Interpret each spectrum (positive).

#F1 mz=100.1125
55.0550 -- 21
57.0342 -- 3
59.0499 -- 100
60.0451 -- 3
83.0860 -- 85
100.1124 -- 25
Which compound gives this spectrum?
Composition C6H14N+; not identified further. (p = 0.97). It comes off at 10.2 min.
Peak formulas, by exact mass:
- 55.0550: C4H7+ (loss of C2H7N)
- 83.0860: C6H11+ (loss of NH3)
- 100.1124: C6H14N+ precursor

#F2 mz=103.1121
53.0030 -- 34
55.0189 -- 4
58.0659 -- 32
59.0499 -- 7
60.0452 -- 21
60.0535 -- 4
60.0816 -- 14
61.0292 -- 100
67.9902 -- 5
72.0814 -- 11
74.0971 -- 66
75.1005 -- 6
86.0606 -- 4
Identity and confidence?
Low-mass fragments fit 74.0971 C4H12N+, 72.0814 C4H10N+. It comes off at 10.2 min.

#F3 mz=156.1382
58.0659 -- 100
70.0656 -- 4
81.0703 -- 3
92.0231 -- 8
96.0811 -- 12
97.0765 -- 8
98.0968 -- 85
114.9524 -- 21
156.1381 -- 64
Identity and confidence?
Tentatively Triacetonamine, CC1(C)CC(=O)CC(C)(C)N1 (C9H17NO, [M+H]+). (p = 0.66). It comes off at 10.2 min.
Possible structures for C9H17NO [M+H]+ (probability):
- Triacetonamine, CC1(C)CC(=O)CC(C)(C)N1 (66%)
- none of these (34%)
Peak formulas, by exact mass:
- 58.0659: C3H8N+ (loss of C6H10O)
- 70.0656: C4H8N+ (loss of C5H10O)
- 96.0811: C6H10N+ (loss of C3H8O)
- 98.0968: C6H12N+ (loss of C3H6O)
- 156.1381: C9H18NO+ precursor

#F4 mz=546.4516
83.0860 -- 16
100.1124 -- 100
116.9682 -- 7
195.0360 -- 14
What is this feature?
Tentative formulas, best first: C34H60NO4+ (score 0.83, explains 58%). Assuming C34H60NO4+: main product ions: 100.1124 C6H14N+, 83.0860 C6H11+. It comes off at 10.2 min.

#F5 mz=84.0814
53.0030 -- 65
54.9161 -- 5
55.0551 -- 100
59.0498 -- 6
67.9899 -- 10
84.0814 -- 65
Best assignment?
Best ion formula, uncertain: C5H10N+. (p = 0.85). It comes off at 10.2 min.
Peak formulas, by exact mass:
- 55.0551: C4H7+ (loss of CH3N)
- 84.0814: C5H10N+ precursor

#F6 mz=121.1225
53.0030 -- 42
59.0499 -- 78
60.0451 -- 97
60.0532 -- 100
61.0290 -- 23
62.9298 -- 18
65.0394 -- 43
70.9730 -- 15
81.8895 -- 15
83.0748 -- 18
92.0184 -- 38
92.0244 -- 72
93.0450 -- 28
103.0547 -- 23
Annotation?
No confident match or formula. It comes off at 10.3 min.

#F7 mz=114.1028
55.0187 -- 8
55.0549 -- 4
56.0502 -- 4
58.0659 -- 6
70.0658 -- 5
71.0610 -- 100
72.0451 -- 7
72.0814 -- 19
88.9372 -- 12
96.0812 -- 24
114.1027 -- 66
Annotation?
Ion C5H12N3+, likely [M+H]+ of C5H11N3; structure open. (p = 0.73). It comes off at 10.3 min.
Peak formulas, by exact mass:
- 56.0502: C3H6N+ (loss of C2H6N2)
- 58.0659: C3H8N+ (loss of C2H4N2)
- 70.0658: C4H8N+ (loss of CH4N2)
- 71.0610: C3H7N2+ (loss of C2H5N)
- 72.0814: C4H10N+ (loss of CH2N2)
- 114.1027: C5H12N3+ precursor

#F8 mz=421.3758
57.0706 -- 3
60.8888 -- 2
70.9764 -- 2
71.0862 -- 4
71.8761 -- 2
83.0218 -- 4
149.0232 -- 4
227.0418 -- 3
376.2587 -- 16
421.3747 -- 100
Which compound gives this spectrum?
Low-mass fragments fit 71.0862 C5H11+, 57.0706 C4H9+. It comes off at 10.3 min.

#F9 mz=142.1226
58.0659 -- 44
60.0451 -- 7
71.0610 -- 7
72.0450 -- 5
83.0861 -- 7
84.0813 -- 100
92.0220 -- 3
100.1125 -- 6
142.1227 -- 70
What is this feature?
Ion C8H16NO+, likely [M+H]+ of C8H15NO; structure open. (p = 0.72). It comes off at 10.3 min.
Peak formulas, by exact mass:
- 58.0659: C3H8N+ (loss of C5H8O)
- 60.0451: C2H6NO+ (loss of C6H10)
- 72.0450: C3H6NO+ (loss of C5H10)
- 83.0861: C6H11+ (loss of C2H5NO)
- 84.0813: C5H10N+ (loss of C3H6O)
- 100.1125: C6H14N+ (loss of C2H2O)
- 142.1227: C8H16NO+ precursor

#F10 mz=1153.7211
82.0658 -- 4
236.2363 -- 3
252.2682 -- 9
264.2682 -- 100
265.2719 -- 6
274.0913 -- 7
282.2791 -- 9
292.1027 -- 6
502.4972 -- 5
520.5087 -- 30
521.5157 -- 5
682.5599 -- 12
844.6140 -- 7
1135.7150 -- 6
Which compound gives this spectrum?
Composition C57H105N2O21+; not identified further. It comes off at 10.3 min.

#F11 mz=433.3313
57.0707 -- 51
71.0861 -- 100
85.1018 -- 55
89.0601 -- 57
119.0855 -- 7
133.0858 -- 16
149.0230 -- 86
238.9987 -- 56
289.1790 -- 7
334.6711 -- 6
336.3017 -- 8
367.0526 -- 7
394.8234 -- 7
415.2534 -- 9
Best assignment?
Ion C27H45O4+, likely [M+H]+ of C27H44O4; structure open. Likely class: Benzene and substituted derivatives. (p = 0.87). It comes off at 10.3 min.
Possible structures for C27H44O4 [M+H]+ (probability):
- CC(C)CCCCCCCOC(=O)c1ccccc1C(=O)OCCCCCCC(C)C (14%)
- 2-O-decyl 1-O-nonyl benzene-1,2-dicarboxylate, CCCCCCCCCCOC(=O)c1ccccc1C(=O)OCCCCCCCCC (9%)
- none of these (77%)
Peak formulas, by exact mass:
- 57.0707: C4H9+
- 71.0861: C5H11+
- 85.1018: C6H13+
- 119.0855: C9H11+
- 149.0230: C8H5O3+

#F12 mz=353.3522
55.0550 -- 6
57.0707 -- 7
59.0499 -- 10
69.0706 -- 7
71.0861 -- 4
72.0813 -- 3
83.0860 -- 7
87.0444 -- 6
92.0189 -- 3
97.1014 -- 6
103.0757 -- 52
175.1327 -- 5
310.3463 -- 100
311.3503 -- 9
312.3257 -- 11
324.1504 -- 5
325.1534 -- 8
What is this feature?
Best ion formula, uncertain: C22H45N2O+. Another ion of the same compound would help confirm this. It comes off at 10.4 min.

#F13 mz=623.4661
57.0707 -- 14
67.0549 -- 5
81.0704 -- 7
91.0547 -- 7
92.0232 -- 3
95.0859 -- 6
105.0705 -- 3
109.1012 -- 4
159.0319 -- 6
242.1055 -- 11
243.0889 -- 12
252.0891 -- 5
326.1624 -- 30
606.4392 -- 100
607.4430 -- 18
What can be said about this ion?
Low-mass fragments fit 95.0859 C7H11+, 91.0547 C7H7+, 81.0704 C6H9+. It comes off at 10.4 min.

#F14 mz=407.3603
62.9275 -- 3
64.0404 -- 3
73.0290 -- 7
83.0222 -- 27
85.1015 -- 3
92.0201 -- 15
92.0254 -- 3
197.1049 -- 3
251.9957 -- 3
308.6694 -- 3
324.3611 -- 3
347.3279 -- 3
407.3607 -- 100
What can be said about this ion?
Low-mass fragments fit 85.1015 C6H13+, 73.0290 C3H5O2+. It comes off at 10.4 min.

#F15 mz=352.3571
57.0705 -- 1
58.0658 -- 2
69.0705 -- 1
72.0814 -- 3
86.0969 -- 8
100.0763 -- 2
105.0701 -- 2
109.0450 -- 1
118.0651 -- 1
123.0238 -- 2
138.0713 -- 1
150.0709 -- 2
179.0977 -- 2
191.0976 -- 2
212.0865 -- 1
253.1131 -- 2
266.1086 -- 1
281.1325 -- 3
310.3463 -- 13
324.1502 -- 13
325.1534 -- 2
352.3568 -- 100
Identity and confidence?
Low-mass fragments fit 118.0651 C8H8N+, 105.0701 C8H9+, 100.0763 C5H10NO+, 86.0969 C5H12N+, 72.0814 C4H10N+, 69.0705 C5H9+, 57.0705 C4H9+. It comes off at 10.4 min.

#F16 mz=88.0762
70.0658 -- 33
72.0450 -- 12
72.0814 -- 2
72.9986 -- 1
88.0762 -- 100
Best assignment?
Ion C4H10NO+, likely [M+H]+ of C4H9NO; structure open. (p = 0.83). It comes off at 10.4 min.
Peak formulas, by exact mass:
- 70.0658: C4H8N+ (loss of H2O)
- 72.0450: C3H6NO+ (loss of CH4)
- 88.0762: C4H10NO+ precursor

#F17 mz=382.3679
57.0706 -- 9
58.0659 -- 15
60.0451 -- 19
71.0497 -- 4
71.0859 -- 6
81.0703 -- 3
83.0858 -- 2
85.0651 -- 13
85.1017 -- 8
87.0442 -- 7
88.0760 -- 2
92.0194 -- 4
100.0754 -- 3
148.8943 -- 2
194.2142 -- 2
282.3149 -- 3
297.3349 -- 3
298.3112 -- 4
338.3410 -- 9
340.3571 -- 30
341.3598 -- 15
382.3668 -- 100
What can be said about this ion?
Best ion formula, uncertain: C24H48NO2+. (p = 0.84). It comes off at 10.4 min.
Peak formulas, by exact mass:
- 57.0706: C4H9+
- 58.0659: C3H8N+
- 60.0451: C2H6NO+
- 71.0497: C4H7O+
- 71.0859: C5H11+
- 81.0703: C6H9+
- 83.0858: C6H11+
- 85.0651: C5H9O+
- 85.1017: C6H13+
- 87.0442: C4H7O2+
- 88.0760: C4H10NO+
- 100.0754: C5H10NO+
- 298.3112: C19H40NO+ (loss of C5H8O)
- 382.3668: C24H48NO2+ precursor

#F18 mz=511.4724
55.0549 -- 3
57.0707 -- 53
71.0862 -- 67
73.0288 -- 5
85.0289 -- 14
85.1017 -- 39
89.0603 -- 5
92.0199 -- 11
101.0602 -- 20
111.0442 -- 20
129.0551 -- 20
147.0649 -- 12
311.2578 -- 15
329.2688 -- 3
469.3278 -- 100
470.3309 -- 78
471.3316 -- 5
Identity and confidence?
Composition C32H63O4+; not identified further. Likely class: Fatty Acyls. (p = 0.99). It comes off at 10.4 min.
Peak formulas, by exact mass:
- 57.0707: C4H9+
- 71.0862: C5H11+
- 73.0288: C3H5O2+
- 85.0289: C4H5O2+
- 85.1017: C6H13+
- 101.0602: C5H9O2+
- 111.0442: C6H7O2+
- 129.0551: C6H9O3+
- 147.0649: C6H11O4+
- 311.2578: C19H35O3+

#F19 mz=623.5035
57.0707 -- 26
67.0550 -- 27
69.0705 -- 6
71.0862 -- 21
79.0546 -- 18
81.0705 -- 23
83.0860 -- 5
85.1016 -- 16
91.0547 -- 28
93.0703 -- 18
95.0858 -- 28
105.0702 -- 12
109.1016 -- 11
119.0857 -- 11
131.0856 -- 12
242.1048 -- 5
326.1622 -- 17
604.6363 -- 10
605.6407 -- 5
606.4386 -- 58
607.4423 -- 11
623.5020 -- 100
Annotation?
Composition C41H67O4+; not identified further. (p = 0.98). It comes off at 10.5 min.
Peak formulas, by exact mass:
- 57.0707: C4H9+
- 67.0550: C5H7+
- 69.0705: C5H9+
- 71.0862: C5H11+
- 79.0546: C6H7+
- 81.0705: C6H9+
- 83.0860: C6H11+
- 85.1016: C6H13+
- 91.0547: C7H7+
- 93.0703: C7H9+
- 95.0858: C7H11+
- 105.0702: C8H9+
- 109.1016: C8H13+
- 119.0857: C9H11+
- 131.0856: C10H11+
- 623.5020: C41H67O4+ precursor

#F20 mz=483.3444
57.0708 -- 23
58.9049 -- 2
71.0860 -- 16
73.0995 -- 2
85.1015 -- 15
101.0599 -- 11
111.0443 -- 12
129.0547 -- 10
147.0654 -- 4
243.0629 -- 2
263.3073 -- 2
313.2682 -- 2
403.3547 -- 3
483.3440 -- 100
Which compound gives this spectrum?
Ion C29H48NaO4+, likely [M+Na]+ of C29H48O4; structure open. Another ion of the same compound would help confirm this. (p = 0.87). It comes off at 10.5 min.
Peak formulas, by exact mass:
- 57.0708: C4H9+
- 71.0860: C5H11+
- 85.1015: C6H13+
- 101.0599: C5H9O2+
- 111.0443: C6H7O2+
- 129.0547: C6H9O3+
- 147.0654: C6H11O4+
- 243.0629: C12H12NaO4+
- 483.3440: C29H48NaO4+ precursor

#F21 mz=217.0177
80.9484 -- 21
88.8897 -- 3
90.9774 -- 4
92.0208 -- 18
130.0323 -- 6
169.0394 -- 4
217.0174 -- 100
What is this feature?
Likely inorganic or metal-containing ion. This scan alone may not settle the call. (p = 0.78). It comes off at 10.5 min.

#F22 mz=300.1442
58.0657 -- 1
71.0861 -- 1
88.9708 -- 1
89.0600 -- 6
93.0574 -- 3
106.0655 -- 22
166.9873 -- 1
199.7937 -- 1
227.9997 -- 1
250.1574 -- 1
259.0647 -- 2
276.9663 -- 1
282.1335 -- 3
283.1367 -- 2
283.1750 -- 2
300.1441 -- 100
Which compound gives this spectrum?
Tentative formulas, best first: C14H22NO6+ (score 0.91, explains 54%). If right, neutral C14H21NO6, [M+H]+. Assuming C14H22NO6+: assigned ions: 282.1335 C14H20NO5+, 106.0655 C7H8N+, 89.0600 C4H9O2+, 71.0861 C5H11+, 58.0657 C3H8N+. Mass differences fit H2O to 282.1335. It comes off at 10.5 min.

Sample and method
Source: Homo sapiens
Instrument: Q-Exactive MS
Study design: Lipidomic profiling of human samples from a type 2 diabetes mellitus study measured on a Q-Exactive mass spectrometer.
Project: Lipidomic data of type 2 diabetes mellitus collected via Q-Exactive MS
Keywords: metabolomics
Accession: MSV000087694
